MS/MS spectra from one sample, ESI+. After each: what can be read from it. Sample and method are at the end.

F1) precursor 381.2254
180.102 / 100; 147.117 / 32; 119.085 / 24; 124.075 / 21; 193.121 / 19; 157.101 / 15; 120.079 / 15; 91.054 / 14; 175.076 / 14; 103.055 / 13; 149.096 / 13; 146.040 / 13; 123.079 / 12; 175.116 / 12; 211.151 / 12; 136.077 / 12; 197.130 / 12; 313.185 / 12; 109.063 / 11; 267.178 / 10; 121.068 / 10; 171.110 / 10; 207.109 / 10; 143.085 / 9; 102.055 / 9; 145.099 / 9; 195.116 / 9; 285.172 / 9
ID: Small ions: 157.101 C12H13+, 149.096 C10H13O+, 147.117 C11H15+, 102.055 C4H8NO2+, 91.054 C7H7+. Formula: undetermined. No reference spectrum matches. RT = 2.0 min

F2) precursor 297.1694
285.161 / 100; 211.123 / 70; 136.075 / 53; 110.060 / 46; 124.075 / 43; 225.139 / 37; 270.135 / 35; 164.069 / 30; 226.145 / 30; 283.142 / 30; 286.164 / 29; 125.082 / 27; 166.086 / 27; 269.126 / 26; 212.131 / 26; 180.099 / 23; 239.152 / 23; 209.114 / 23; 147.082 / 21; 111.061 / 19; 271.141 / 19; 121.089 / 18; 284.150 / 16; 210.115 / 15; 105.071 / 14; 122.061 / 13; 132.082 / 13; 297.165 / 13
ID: Small ions: 125.082 C5H9N4+. Formula: undetermined. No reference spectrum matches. RT = 2.2 min

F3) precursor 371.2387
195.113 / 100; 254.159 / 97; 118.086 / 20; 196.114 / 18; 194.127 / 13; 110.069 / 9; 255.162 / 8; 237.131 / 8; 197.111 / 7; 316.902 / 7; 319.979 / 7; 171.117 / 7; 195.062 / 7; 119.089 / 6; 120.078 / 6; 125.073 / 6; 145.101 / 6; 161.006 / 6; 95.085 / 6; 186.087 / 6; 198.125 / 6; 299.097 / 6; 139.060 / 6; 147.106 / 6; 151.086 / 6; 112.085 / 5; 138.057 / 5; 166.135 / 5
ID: Small ions: 171.117 C13H15+, 151.086 C8H11N2O+, 145.101 C11H13+, 118.086 C5H12NO2+. Formula: undetermined. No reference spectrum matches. RT = 0.6 min

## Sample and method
Organism or sample type: Mus musculus
MS platform: impact
This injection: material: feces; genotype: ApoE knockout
Study: ApoE-Knockout Mice Hypoxia Antibiotics
MassIVE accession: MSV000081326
